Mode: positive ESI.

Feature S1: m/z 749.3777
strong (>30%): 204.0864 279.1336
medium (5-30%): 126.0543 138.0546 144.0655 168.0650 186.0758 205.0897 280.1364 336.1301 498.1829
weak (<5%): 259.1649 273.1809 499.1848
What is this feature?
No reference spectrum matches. No confident formula. Low-mass fragments fit 144.0655 C6H10NO3+, 138.0546 C7H8NO2+. RT 6.4 min.

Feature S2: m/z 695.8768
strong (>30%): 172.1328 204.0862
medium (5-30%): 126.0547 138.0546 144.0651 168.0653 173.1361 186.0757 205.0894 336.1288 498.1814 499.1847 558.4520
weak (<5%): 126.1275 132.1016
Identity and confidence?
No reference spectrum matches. No confident formula. Low-mass fragments fit 172.1328 C9H18NO2+, 168.0653 C8H10NO3+, 144.0651 C6H10NO3+, 138.0546 C7H8NO2+, 126.0547 C6H8NO2+. RT 6.5 min.

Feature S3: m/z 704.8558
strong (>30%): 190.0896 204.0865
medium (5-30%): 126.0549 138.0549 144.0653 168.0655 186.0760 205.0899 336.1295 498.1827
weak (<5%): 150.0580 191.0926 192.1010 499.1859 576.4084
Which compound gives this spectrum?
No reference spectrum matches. No confident formula. Low-mass fragments fit 168.0655 C8H10NO3+, 144.0653 C6H10NO3+, 138.0549 C7H8NO2+, 126.0549 C6H8NO2+. RT 6.4 min.

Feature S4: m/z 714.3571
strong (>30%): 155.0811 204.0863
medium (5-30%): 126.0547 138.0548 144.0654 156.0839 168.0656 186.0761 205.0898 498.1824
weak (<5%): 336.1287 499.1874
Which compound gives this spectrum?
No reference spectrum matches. No confident formula. Low-mass fragments fit 168.0656 C8H10NO3+, 155.0811 C7H11N2O2+, 144.0654 C6H10NO3+, 138.0548 C7H8NO2+, 126.0547 C6H8NO2+. RT 6.6 min.

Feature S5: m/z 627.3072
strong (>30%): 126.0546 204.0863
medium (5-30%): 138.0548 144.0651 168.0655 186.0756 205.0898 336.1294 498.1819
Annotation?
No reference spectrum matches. No confident formula. Low-mass fragments fit 168.0655 C8H10NO3+, 144.0651 C6H10NO3+, 138.0548 C7H8NO2+, 126.0546 C6H8NO2+. RT 6.4 min.

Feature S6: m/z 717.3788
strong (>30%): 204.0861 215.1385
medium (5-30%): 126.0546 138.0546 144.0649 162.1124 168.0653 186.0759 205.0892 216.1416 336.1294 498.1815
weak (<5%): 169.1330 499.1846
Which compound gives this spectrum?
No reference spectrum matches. No confident formula. Low-mass fragments fit 168.0653 C8H10NO3+, 162.1124 C7H16NO3+, 144.0649 C6H10NO3+, 138.0546 C7H8NO2+, 126.0546 C6H8NO2+. RT 6.5 min.

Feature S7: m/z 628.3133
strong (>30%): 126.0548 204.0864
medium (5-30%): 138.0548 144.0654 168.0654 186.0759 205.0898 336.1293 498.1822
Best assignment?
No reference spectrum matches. No confident formula. Low-mass fragments fit 168.0654 C8H10NO3+, 144.0654 C6H10NO3+, 138.0548 C7H8NO2+, 126.0548 C6H8NO2+. RT 6.6 min.

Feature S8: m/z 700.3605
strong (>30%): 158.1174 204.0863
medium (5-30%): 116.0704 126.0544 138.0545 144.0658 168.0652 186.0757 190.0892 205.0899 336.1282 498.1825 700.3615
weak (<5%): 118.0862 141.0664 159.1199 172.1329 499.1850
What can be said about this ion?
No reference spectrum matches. No confident formula. Low-mass fragments fit 168.0652 C8H10NO3+, 158.1174 C8H16NO2+, 144.0658 C6H10NO3+, 116.0704 C5H10NO2+. RT 6.4 min.

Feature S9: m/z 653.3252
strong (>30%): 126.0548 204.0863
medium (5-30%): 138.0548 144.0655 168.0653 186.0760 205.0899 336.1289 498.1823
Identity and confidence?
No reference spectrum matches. No confident formula. Low-mass fragments fit 168.0653 C8H10NO3+, 144.0655 C6H10NO3+, 138.0548 C7H8NO2+, 126.0548 C6H8NO2+. RT 6.4 min.

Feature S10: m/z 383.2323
strong (>30%): 383.2327 [precursor]
medium (5-30%): 171.0916 [C11H11N2+] 172.0976 173.1058 253.1332 [C16H17N2O+ (loss of C7H14O2)] 351.2069 [C22H27N2O2+ (loss of CH4O)]
weak (<5%): 83.0496 [C5H7O+] 107.0851 [C8H11+] 135.1170 [C10H15+] 145.0764 [C9H9N2+] 199.0867 [C12H11N2O+ (loss of C11H20O2)] 211.0868 [C13H11N2O+ (loss of C10H20O2)] 223.0863 [C14H11N2O+ (loss of C9H20O2)] 225.1386 [C15H17N2+ (loss of C8H14O3)] 226.1191 227.1183 [C14H15N2O+ (loss of C9H16O2)] 235.1222 [C16H15N2+ (loss of C7H16O3)] 238.1093 254.1371 270.1133 333.1980 352.2098
Which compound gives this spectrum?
C23H31N2O3+; most likely C23H30N2O3 as [M+H]+. No structure assigned. (p = 0.81). RT 6.5 min.

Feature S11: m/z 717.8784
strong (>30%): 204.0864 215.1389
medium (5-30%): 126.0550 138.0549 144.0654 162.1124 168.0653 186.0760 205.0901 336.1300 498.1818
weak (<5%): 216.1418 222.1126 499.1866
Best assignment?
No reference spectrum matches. No confident formula. Low-mass fragments fit 168.0653 C8H10NO3+, 162.1124 C7H16NO3+, 144.0654 C6H10NO3+, 138.0549 C7H8NO2+, 126.0550 C6H8NO2+. RT 6.4 min.

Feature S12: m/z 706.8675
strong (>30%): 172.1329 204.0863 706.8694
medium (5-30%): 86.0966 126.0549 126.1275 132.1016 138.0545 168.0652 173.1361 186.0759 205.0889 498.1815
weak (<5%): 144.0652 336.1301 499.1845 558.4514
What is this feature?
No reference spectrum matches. No confident formula. Low-mass fragments fit 172.1329 C9H18NO2+, 168.0652 C8H10NO3+, 132.1016 C6H14NO2+, 126.1275 C8H16N+, 126.0549 C6H8NO2+, 86.0966 C5H12N+. RT 6.6 min.

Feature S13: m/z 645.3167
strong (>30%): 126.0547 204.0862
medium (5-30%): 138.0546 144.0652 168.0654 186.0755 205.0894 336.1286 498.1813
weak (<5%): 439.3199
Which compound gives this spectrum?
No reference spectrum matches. No confident formula. Low-mass fragments fit 168.0654 C8H10NO3+, 144.0652 C6H10NO3+, 138.0546 C7H8NO2+, 126.0547 C6H8NO2+. RT 6.4 min.

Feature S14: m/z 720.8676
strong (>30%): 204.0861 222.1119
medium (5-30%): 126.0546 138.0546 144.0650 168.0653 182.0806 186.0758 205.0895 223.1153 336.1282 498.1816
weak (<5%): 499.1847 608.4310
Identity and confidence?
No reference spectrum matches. No confident formula. Low-mass fragments fit 168.0653 C8H10NO3+, 144.0650 C6H10NO3+, 138.0546 C7H8NO2+, 126.0546 C6H8NO2+. RT 6.3 min.

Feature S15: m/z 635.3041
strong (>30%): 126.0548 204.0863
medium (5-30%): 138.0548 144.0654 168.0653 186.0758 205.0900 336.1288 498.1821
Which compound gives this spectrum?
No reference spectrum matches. No confident formula. Low-mass fragments fit 168.0653 C8H10NO3+, 144.0654 C6H10NO3+, 138.0548 C7H8NO2+, 126.0548 C6H8NO2+. RT 6.6 min.

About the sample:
Organism or sample type: Melophlus (sponge)
Sample metadata: material: frozen sponge tissue; setting: Guam; method: C18 reversed phase, positive ESI, Bruker ImpactII Qq-TOF; extract: dichloromethane-methanol (1:1)
Dataset: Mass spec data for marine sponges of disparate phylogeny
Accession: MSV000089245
